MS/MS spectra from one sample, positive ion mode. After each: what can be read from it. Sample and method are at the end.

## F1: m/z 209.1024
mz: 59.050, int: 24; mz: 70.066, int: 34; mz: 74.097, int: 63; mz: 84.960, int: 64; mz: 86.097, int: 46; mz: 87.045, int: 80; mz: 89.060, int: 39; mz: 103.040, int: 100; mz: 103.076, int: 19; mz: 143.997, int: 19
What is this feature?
Fragments with one fitting formula: 103.076 C5H11O2+, 103.040 C4H7O3+, 89.060 C4H9O2+, 87.045 C4H7O2+, 86.097 C5H12N+, 74.097 C4H12N+, 70.066 C4H8N+, 59.050 C3H7O+. Possible markers: 89.060 (polyethylene glycol unit), 86.097 (leucine or isoleucine immonium), 70.066 (proline immonium). No formula scored well. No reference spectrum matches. tR 7.2 min.

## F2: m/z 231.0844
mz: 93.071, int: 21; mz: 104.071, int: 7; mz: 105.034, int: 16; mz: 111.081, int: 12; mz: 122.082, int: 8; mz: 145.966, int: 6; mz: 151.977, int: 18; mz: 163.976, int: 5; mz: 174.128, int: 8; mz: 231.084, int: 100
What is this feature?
Fragments with one fitting formula: 122.082 C4H12NO3+, 93.071 C7H9+. No formula scored well. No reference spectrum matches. tR 7.1 min.

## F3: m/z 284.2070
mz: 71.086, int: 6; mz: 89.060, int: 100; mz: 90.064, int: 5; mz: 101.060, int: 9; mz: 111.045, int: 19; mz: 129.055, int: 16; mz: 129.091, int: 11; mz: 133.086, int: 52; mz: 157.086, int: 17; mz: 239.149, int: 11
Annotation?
Likely formula C12H26O6 ([M+NH4]+, ion C12H30NO6+). Class: Organooxygen compounds. This scan alone may not settle the call. Estimated probability 0.86. tR 7.2 min.
Candidates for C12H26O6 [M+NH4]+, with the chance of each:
- 3,6,9,12,15-Pentaoxaheptadecan-1-ol, CCOCCOCCOCCOCCOCCO (49%)
- none of these (51%)
Peaks:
- 239.149: C10H23O6+
- 129.091: C7H13O2+
- 129.055: C6H9O3+
- 111.045: C6H7O2+
- 101.060: C5H9O2+
- 89.060: C4H9O2+
- 71.086: C5H11+

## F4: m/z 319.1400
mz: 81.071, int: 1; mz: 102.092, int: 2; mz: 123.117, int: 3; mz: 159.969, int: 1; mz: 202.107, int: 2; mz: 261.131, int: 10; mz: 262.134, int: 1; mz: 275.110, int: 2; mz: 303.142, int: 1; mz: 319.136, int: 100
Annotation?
Fragments with one fitting formula: 123.117 C9H15+, 102.092 C5H12NO+, 81.071 C6H9+. No formula scored well. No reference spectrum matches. tR 7.9 min.

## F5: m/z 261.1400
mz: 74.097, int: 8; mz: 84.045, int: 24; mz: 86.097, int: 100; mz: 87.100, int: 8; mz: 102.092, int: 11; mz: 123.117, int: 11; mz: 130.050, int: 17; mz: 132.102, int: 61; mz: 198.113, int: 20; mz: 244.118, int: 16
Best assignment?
Fragments with one fitting formula: 123.117 C9H15+, 102.092 C5H12NO+, 86.097 C5H12N+, 84.045 C4H6NO+, 74.097 C4H12N+. Possible markers: 86.097 (leucine or isoleucine immonium), 84.045 (glutamate or glutamine fragment). No formula scored well. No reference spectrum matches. tR 7.8 min.

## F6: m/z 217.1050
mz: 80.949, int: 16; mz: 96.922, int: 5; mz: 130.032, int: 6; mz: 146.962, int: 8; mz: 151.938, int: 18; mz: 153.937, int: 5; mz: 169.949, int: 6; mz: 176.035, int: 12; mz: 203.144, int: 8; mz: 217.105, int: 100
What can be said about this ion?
No formula scored well. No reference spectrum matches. tR 3.3 min.

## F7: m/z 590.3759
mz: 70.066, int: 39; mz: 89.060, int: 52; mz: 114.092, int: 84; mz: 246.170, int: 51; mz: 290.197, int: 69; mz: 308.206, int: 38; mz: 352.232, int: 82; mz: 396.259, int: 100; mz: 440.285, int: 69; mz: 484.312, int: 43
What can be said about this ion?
Best ion formula, uncertain: C26H56NO13+. Estimated probability 0.59. tR 7.8 min.
Candidates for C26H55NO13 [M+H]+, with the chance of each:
- OCCOCCOCCOCCOCCOCCNCCOCCOCCOCCOCCOCCOCCO (15%)
- OCCOCCOCCOCCOCCN(CCOCCOCCOCCO)CCOCCOCCOCCO (in silico) (9%)
- none of these (76%)
Peaks:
- 484.312: C22H46NO10+
- 440.285: C20H42NO9+
- 396.259: C18H38NO8+
- 308.206: C14H30NO6+
- 290.197: C14H28NO5+
- 246.170: C12H24NO4+
- 114.092: C6H12NO+
- 89.060: C4H9O2+
- 70.066: C4H8N+

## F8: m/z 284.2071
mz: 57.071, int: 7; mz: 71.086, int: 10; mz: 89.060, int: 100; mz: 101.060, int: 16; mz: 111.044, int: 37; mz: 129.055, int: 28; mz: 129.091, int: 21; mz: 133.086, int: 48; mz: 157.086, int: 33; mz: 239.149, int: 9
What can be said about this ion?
Likely formula C12H26O6 ([M+NH4]+, ion C12H30NO6+). Class: Organooxygen compounds. This scan alone may not settle the call. Estimated probability 0.86. tR 3.6 min.
Candidates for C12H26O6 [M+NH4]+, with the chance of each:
- 3,6,9,12,15-Pentaoxaheptadecan-1-ol, CCOCCOCCOCCOCCOCCO (49%)
- none of these (51%)
Peaks:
- 239.149: C10H23O6+
- 129.091: C7H13O2+
- 129.055: C6H9O3+
- 111.044: C6H7O2+
- 101.060: C5H9O2+
- 89.060: C4H9O2+
- 71.086: C5H11+
- 57.071: C4H9+

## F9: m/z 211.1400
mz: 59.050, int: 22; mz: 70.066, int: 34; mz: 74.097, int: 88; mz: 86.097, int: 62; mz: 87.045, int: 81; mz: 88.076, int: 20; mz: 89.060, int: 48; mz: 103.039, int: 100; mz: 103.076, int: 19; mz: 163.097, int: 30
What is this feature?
Formula candidates: C6H19N4O4+ (84% of fragment height). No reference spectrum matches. tR 7.2 min.

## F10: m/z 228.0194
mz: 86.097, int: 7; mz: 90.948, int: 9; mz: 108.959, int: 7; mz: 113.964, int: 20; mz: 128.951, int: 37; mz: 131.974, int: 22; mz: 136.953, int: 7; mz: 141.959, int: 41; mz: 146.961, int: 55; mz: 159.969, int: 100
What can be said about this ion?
Reads as inorganic or metal-containing ion. Estimated probability 0.80. tR 4.3 min.

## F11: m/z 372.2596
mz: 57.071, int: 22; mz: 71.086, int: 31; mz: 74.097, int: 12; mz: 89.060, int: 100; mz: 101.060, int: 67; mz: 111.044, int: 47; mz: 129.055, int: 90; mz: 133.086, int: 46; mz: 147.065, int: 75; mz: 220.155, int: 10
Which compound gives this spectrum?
Fragments with one fitting formula: 111.044 C6H7O2+, 101.060 C5H9O2+, 89.060 C4H9O2+, 74.097 C4H12N+, 71.086 C5H11+, 57.071 C4H9+. Possible markers: 89.060 (polyethylene glycol unit). No formula scored well. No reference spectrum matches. tR 7.3 min.

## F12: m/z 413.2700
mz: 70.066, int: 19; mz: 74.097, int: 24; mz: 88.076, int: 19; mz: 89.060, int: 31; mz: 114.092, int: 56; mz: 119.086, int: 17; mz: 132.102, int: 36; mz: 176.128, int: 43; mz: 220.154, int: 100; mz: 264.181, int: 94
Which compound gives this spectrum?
Fragments with one fitting formula: 119.086 C9H11+, 114.092 C6H12NO+, 89.060 C4H9O2+, 88.076 C4H10NO+, 74.097 C4H12N+, 70.066 C4H8N+. Possible markers: 89.060 (polyethylene glycol unit), 70.066 (proline immonium). No formula scored well. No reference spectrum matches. tR 7.5 min.

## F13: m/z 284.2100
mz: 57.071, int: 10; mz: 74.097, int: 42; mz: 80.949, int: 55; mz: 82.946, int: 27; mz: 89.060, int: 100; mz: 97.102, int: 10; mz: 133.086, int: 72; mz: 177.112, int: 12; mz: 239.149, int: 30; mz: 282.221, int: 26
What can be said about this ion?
Fragments with one fitting formula: 97.102 C7H13+, 74.097 C4H12N+, 57.071 C4H9+. No formula scored well. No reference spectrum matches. tR 3.4 min.

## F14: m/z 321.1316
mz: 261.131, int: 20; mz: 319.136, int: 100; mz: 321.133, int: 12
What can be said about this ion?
Best ion formula, uncertain: C12H26KO7+. This ion alone may not settle the call. Much of the strong signal is not assigned to this ion. tR 7.9 min.

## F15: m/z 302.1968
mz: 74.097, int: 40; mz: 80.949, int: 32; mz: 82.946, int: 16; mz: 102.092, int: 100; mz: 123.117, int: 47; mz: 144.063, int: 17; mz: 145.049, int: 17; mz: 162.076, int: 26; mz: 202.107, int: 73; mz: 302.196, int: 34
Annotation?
Likely formula C15H27NO5 ([M+H]+, ion C15H28NO5+). Estimated probability 0.78. tR 3.2 min.
Candidates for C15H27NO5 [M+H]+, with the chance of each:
- CC1(C)CC(OC(=O)CCC(=O)O)CC(C)(C)N1CCO (14%)
- CC1(C)CC(O)CC(C)(C)N1CCOC(=O)CCC(=O)O (11%)
- CC1(C)CC(O)CC(C)(C)N1CCOC(=O)CCOC=O (4%)
- none of these (71%)
Peaks:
- 302.196: C15H28NO5+ precursor
- 202.107: C9H16NO4+
- 162.076: C6H12NO4+
- 145.049: C6H9O4+
- 123.117: C9H15+
- 102.092: C5H12NO+
- 74.097: C4H12N+

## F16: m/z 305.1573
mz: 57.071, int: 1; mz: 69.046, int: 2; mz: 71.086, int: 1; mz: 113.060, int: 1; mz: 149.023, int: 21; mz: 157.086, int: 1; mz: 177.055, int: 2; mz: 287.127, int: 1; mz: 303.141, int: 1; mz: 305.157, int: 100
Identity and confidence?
The ion is C12H26NaO7+. This ion alone may not settle the call. tR 7.4 min.

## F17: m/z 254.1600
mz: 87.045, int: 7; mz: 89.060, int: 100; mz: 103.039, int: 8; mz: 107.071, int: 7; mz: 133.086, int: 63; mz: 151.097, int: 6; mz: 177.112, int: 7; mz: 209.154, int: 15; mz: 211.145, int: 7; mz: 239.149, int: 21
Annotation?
Best ion formula, uncertain: C10H24NO6+. Estimated probability 0.74. tR 7.2 min.
Peaks:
- 177.112: C8H17O4+
- 151.097: C6H15O4+
- 107.071: C4H11O3+
- 103.039: C4H7O3+
- 89.060: C4H9O2+
- 87.045: C4H7O2+

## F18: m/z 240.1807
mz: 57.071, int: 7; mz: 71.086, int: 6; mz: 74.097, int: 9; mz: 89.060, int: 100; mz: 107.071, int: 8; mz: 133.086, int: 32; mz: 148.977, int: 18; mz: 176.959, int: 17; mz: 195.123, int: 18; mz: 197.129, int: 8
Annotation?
Likely formula C10H22O5 ([M+NH4]+, ion C10H26NO5+). Estimated probability 0.77. tR 6.2 min.
Candidates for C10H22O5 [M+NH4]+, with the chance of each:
- CC(C)(C)OOCCOCCOCCO (in silico) (11%)
- none of these (89%)
Peaks:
- 195.123: C8H19O5+
- 107.071: C4H11O3+
- 89.060: C4H9O2+
- 71.086: C5H11+
- 57.071: C4H9+

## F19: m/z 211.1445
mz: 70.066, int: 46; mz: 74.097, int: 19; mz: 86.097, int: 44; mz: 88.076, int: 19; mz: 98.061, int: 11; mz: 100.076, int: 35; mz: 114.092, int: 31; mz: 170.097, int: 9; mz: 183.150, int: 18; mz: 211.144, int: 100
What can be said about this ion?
[M+H]+ of C11H18N2O2; probably Cyclo(proline-leucine), CC(C)CC1NC(=O)C2CCCN2C1=O or a near isomer. Class: Carboxylic acids and derivatives. Estimated probability 0.77. tR 3.3 min.
Candidates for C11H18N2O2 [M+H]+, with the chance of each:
- Cyclo(proline-leucine), CC(C)CC1NC(=O)C2CCCN2C1=O (77%)
- none of these (23%)
Peaks:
- 211.144: C11H19N2O2+ precursor
- 183.150: C10H19N2O+
- 114.092: C6H12NO+
- 100.076: C5H10NO+
- 98.061: C5H8NO+
- 88.076: C4H10NO+
- 86.097: C5H12N+
- 74.097: C4H12N+
- 70.066: C4H8N+

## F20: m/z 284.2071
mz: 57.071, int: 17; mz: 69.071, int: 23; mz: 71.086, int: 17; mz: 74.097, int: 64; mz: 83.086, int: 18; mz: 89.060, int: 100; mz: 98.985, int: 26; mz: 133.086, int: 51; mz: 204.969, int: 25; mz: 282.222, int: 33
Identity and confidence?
Best ion formula, uncertain: C12H30NO6+. Estimated probability 0.51. tR 5.7 min.
Peaks:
- 89.060: C4H9O2+
- 83.086: C6H11+
- 71.086: C5H11+
- 69.071: C5H9+
- 57.071: C4H9+

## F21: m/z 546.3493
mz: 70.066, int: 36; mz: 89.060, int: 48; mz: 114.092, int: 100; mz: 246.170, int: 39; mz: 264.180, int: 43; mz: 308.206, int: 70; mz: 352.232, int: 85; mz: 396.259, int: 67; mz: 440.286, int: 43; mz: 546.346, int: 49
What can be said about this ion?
Likely formula C24H51NO12 ([M+H]+, ion C24H52NO12+). Estimated probability 0.78. tR 7.7 min.
Candidates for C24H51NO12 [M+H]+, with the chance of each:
- OCCOCCOCCOCCOCCOCCNCCOCCOCCOCCOCCOCCO (16%)
- OCCOCCOCCOCCNCCOCCOCCOCCOCCOCCOCCOCCO (8%)
- OCCOCCOCCOCCOCCNCCOCCOCCOCCOCCOCCOCCO (4%)
- none of these (72%)
Peaks:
- 546.346: C24H52NO12+ precursor
- 440.286: C20H42NO9+
- 396.259: C18H38NO8+
- 352.232: C16H34NO7+
- 308.206: C14H30NO6+
- 264.180: C12H26NO5+
- 246.170: C12H24NO4+
- 114.092: C6H12NO+
- 89.060: C4H9O2+
- 70.066: C4H8N+

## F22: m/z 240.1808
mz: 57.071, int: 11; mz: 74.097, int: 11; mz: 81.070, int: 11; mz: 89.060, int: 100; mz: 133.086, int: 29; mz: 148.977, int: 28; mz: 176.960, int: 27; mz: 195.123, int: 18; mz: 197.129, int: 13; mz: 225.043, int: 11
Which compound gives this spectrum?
Likely formula C10H22O5 ([M+NH4]+, ion C10H26NO5+). Estimated probability 0.78. tR 4.6 min.
Candidates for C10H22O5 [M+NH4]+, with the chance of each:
- CC(C)(C)OOCCOCCOCCO (in silico) (11%)
- none of these (89%)
Peaks:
- 195.123: C8H19O5+
- 89.060: C4H9O2+
- 81.070: C6H9+
- 57.071: C4H9+

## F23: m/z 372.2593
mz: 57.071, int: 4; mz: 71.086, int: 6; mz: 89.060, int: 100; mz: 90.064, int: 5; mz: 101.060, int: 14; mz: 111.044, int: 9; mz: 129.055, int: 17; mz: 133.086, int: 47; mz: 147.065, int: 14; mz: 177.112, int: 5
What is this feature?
Likely formula C16H34O8 ([M+NH4]+, ion C16H38NO8+). This scan alone may not settle the call. Estimated probability 0.70. tR 7.7 min.
Peaks:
- 177.112: C8H17O4+
- 147.065: C6H11O4+
- 129.055: C6H9O3+
- 111.044: C6H7O2+
- 101.060: C5H9O2+
- 89.060: C4H9O2+
- 71.086: C5H11+
- 57.071: C4H9+

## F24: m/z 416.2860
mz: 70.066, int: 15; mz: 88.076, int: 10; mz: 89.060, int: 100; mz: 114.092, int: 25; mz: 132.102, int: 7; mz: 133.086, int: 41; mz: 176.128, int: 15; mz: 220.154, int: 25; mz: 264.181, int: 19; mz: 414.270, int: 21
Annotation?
Fragments with one fitting formula: 114.092 C6H12NO+, 89.060 C4H9O2+, 88.076 C4H10NO+, 70.066 C4H8N+. Possible markers: 89.060 (polyethylene glycol unit). No formula scored well. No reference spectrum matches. tR 7.5 min.

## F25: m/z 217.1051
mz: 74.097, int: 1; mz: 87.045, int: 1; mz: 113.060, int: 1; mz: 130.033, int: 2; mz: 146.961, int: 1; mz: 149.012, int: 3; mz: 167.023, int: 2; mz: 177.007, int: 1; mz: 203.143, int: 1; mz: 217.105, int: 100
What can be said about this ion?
Fragments with one fitting formula: 74.097 C4H12N+. No formula scored well. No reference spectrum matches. tR 7.0 min.

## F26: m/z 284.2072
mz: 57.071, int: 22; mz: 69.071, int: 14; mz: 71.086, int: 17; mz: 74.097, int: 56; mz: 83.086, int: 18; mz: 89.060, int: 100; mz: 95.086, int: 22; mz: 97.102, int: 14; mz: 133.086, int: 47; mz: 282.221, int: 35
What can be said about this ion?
Best ion formula, uncertain: C12H30NO6+. Estimated probability 0.51. tR 4.9 min.
Peaks:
- 97.102: C7H13+
- 95.086: C7H11+
- 89.060: C4H9O2+
- 83.086: C6H11+
- 71.086: C5H11+
- 69.071: C5H9+
- 57.071: C4H9+

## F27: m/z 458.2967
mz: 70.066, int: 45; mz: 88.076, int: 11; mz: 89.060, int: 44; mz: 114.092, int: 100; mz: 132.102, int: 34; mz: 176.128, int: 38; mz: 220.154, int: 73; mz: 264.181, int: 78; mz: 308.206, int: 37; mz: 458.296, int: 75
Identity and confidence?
Best ion formula, uncertain: C20H44NO10+. Estimated probability 0.68. tR 7.6 min.
Peaks:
- 458.296: C20H44NO10+ precursor
- 308.206: C14H30NO6+
- 264.181: C12H26NO5+
- 220.154: C10H22NO4+
- 176.128: C8H18NO3+
- 132.102: C6H14NO2+
- 114.092: C6H12NO+
- 89.060: C4H9O2+
- 88.076: C4H10NO+
- 70.066: C4H8N+

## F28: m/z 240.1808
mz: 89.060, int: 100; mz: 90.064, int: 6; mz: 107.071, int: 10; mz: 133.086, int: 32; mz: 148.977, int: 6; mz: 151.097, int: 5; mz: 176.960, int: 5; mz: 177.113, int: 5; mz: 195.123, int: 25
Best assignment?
[M+NH4]+ of C10H22O5; best candidate, uncertain: 3,6,9,12-Tetraoxatetradecan-1-ol, CCOCCOCCOCCOCCO. Class: Organooxygen compounds. Estimated probability 0.58. tR 6.9 min.
Candidates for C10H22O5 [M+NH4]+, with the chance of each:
- 3,6,9,12-Tetraoxatetradecan-1-ol, CCOCCOCCOCCOCCO (58%)
- none of these (42%)
Peaks:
- 195.123: C8H19O5+
- 177.113: C8H17O4+
- 151.097: C6H15O4+
- 107.071: C4H11O3+
- 89.060: C4H9O2+

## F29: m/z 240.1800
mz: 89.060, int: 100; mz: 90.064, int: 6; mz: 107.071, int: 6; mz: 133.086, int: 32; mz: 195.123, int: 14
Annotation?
[M+NH4]+ of C10H22O5; a weak lead is 3,6,9,12-Tetraoxatetradecan-1-ol, CCOCCOCCOCCOCCO or something close to it. Class: Organooxygen compounds. Estimated probability 0.52. tR 3.5 min.
Candidates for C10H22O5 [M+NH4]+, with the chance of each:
- 3,6,9,12-Tetraoxatetradecan-1-ol, CCOCCOCCOCCOCCO (44%)
- none of these (56%)
Peaks:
- 195.123: C8H19O5+
- 107.071: C4H11O3+
- 89.060: C4H9O2+

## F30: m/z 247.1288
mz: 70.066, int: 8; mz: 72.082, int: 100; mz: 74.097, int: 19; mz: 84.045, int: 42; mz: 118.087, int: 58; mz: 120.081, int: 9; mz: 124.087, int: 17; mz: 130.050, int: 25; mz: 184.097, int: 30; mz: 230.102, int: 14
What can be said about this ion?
[M+H]+ of C10H18N2O5; best candidate, uncertain: gamma-glutamylvaline, CC(C)C(NC(=O)CCC(N)C(=O)O)C(=O)O. Class: Carboxylic acids and derivatives. Estimated probability 0.69. tR 6.4 min.
Candidates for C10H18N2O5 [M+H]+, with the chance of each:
- gamma-glutamylvaline, CC(C)C(NC(=O)CCC(N)C(=O)O)C(=O)O (69%)
- 2-amino-5-[[(1S)-1-carboxybutyl]amino]-5-oxopentanoic acid, CCCC(NC(=O)CCC(N)C(=O)O)C(=O)O (4%)
- none of these (27%)
Peaks:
- 230.102: C10H16NO5+
- 184.097: C9H14NO3+
- 130.050: C5H8NO3+
- 120.081: C8H10N+
- 118.087: C5H12NO2+
- 84.045: C4H6NO+
- 74.097: C4H12N+
- 72.082: C4H10N+
- 70.066: C4H8N+

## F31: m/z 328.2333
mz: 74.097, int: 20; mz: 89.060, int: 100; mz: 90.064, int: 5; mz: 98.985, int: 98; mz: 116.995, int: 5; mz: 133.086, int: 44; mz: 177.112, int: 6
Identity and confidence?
Best ion formula, uncertain: C14H34NO7+. Estimated probability 0.64. tR 3.6 min.
Candidates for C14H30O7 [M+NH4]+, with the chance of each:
- CCOCCOCCOCCOCCOCCOCCO (14%)
- 2-[2-[2-[2-(2,2-diethoxyethoxy)ethoxy]ethoxy]ethoxy]ethanol, CCOC(COCCOCCOCCOCCO)OCC (4%)
- none of these (82%)
Peaks:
- 177.112: C8H17O4+
- 89.060: C4H9O2+

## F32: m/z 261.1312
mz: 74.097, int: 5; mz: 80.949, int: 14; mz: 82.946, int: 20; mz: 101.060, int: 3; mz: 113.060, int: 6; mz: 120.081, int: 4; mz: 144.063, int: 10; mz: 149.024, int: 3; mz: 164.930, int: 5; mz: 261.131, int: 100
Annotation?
Fragments with one fitting formula: 120.081 C8H10N+, 74.097 C4H12N+. Possible markers: 120.081 (phenylalanine immonium). No formula scored well. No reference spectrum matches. tR 3.3 min.

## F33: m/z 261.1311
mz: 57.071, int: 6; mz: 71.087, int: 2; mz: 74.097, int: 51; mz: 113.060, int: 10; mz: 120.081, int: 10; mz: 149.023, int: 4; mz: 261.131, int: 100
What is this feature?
Fragments with one fitting formula: 120.081 C8H10N+, 74.097 C4H12N+, 57.071 C4H9+. Possible markers: 120.081 (phenylalanine immonium). No formula scored well. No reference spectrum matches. tR 6.8 min.

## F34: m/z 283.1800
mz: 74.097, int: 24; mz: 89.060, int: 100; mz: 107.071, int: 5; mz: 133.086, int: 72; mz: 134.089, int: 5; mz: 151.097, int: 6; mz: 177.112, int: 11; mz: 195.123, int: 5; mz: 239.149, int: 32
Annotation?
Fragments with one fitting formula: 89.060 C4H9O2+, 74.097 C4H12N+. Possible markers: 89.060 (polyethylene glycol unit). No formula scored well. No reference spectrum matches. tR 7.2 min.

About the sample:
Organism or sample type: Theonella swinhoei
Instrument: Q Exactive
Strain: yellow chemotype
Project: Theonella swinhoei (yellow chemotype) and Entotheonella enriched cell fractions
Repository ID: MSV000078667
